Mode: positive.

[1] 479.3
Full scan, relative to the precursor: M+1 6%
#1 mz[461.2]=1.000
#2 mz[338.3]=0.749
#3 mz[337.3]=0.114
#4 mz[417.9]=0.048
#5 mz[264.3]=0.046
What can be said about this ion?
Tentative composition C23H45NO7P+. The selected precursor is its M+1 isotope peak. tR 2267 s. Energy setting: 35.

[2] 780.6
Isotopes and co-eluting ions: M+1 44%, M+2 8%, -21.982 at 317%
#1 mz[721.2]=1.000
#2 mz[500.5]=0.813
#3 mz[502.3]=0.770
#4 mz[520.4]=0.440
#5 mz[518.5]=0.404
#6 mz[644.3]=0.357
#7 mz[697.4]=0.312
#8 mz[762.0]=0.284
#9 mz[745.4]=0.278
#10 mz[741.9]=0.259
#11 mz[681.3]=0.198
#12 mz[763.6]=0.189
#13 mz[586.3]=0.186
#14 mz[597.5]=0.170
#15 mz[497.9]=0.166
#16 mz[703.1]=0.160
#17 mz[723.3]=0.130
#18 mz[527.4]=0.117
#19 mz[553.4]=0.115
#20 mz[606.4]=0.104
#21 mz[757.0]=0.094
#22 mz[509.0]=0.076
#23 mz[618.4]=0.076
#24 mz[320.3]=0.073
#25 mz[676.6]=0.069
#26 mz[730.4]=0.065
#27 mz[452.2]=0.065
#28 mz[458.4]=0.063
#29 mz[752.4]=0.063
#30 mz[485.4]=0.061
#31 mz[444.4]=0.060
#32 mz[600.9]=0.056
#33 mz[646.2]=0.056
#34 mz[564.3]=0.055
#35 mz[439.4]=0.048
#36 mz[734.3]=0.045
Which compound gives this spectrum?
Tentative composition C42H80NNaO8P+. Another ion of the same compound would help confirm this. tR 2197 s. Energy setting: 35.

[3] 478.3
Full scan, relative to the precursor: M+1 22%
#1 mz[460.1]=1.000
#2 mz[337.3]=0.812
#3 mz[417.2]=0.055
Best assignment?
Tentative composition C23H45NO7P+. This scan alone may not settle the call. tR 2267 s. Energy setting: 35.

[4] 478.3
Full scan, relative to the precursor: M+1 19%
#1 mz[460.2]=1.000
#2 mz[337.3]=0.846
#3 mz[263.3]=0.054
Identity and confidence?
Tentative composition C23H45NO7P+. This scan alone may not settle the call. tR 2264 s. Energy setting: 35.

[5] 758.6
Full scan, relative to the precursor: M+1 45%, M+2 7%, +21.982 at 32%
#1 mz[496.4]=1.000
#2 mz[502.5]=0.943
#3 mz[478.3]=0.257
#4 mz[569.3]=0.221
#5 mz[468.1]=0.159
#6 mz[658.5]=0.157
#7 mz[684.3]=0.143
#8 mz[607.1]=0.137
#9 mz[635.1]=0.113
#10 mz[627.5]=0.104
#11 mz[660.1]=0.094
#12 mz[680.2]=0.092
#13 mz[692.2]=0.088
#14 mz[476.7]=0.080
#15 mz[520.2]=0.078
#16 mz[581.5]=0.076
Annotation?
Tentative composition C42H81NO8P+. This scan alone may not settle the call. tR 2202 s. Energy setting: 35.

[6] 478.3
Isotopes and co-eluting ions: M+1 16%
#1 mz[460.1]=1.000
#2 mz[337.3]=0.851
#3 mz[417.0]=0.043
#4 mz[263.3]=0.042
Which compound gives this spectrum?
Tentative composition C23H45NO7P+. This scan alone may not settle the call. tR 2263 s. Energy setting: 35.

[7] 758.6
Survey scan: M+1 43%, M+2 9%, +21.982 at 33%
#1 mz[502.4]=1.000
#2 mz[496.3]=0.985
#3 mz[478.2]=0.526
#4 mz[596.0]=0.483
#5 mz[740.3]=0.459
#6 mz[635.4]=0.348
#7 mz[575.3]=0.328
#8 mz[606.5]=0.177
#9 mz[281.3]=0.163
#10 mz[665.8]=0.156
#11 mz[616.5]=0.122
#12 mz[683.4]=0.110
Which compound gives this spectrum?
A weak lead: PC 34:2, C42H80NO8P, [M+H]+. tR 2229 s. Energy setting: 35.

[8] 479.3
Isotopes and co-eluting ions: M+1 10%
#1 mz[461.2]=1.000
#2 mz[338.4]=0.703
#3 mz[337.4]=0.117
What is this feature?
Tentative composition C23H45NO7P+. The selected precursor is its M+1 isotope peak. tR 2271 s. Energy setting: 35.

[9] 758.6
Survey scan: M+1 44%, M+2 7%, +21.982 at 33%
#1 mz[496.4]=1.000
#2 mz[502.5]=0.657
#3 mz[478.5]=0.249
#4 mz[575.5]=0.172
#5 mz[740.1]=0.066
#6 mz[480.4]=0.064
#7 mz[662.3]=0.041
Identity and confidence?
Tentative composition C42H81NO8P+. This scan alone may not settle the call. (p = 0.71). tR 2198 s. Energy setting: 35.

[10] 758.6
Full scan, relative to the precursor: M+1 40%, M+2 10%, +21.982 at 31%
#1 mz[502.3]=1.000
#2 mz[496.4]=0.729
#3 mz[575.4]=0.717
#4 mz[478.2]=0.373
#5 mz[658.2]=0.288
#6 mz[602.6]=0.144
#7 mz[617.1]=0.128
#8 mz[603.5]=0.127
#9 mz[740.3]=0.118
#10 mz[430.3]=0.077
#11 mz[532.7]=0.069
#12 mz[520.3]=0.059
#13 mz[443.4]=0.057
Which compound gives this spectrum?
Tentative composition C42H81NO8P+. This scan alone may not settle the call. tR 2200 s. Energy setting: 35.

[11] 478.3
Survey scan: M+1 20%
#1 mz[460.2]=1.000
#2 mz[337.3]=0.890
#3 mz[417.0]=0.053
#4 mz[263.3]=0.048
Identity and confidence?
Tentative composition C23H45NO7P+. This scan alone may not settle the call. tR 2272 s. Energy setting: 35.

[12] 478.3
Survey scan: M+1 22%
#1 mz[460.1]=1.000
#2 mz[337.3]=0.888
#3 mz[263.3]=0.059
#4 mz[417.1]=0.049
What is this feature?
Tentative composition C23H45NO7P+. This scan alone may not settle the call. tR 2270 s. Energy setting: 35.

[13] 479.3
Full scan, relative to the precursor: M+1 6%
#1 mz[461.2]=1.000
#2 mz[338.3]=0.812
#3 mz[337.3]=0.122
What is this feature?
Tentative composition C23H45NO7P+. The selected precursor is its M+1 isotope peak. tR 2269 s. Energy setting: 35.

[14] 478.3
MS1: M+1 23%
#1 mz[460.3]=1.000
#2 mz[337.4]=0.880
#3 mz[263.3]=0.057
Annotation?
Tentative composition C23H45NO7P+. This scan alone may not settle the call. tR 2266 s. Energy setting: 35.

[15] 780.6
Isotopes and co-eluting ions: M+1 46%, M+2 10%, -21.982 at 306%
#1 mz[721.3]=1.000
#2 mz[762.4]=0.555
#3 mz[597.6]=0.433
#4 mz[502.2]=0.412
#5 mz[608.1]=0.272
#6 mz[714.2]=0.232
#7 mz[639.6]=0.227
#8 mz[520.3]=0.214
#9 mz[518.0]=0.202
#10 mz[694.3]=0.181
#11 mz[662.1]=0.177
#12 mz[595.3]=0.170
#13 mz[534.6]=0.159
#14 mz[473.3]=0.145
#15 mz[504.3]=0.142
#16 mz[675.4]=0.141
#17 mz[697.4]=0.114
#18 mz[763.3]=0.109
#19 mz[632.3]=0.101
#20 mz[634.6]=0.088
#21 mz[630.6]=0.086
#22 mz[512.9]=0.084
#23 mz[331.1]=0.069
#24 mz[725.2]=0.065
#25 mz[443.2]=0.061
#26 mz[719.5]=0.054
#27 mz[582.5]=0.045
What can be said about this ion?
Tentative composition C44H79NO8P+. tR 2226 s. Energy setting: 35.

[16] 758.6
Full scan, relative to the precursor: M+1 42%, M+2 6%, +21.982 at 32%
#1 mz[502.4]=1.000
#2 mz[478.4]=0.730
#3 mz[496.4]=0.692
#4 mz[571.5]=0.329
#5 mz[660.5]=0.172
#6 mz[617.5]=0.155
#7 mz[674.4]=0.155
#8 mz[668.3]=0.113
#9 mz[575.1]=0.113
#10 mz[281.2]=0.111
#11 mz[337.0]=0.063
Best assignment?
Tentative composition C42H81NO8P+. This scan alone may not settle the call. (p = 0.71). tR 2197 s. Energy setting: 35.

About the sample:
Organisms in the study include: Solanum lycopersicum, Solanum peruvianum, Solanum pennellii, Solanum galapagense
Mass spectrometer: LTQ-FT (Thermo Fisher Scientific)
Sample: tissue: fruit; cultivar: LA1589; organism: Solanum pimpinellifolium
Title: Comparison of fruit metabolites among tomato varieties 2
